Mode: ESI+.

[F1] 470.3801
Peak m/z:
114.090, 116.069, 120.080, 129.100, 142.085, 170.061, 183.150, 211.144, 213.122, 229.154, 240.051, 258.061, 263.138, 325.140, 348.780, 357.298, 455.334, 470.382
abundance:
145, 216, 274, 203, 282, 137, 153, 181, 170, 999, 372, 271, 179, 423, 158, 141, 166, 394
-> Low-mass fragments fit 116.069 C5H10NO2+. No formula scored well. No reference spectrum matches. Retention 324 s.

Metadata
Organism: Xenorhabdus
Acquired on: impact
Study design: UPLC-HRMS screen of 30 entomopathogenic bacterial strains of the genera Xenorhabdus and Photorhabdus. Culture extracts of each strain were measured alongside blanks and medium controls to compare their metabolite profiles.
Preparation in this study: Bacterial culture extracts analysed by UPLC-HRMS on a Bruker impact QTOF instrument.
Dataset: Xenorhabdus Photorhabdus GoetheUni
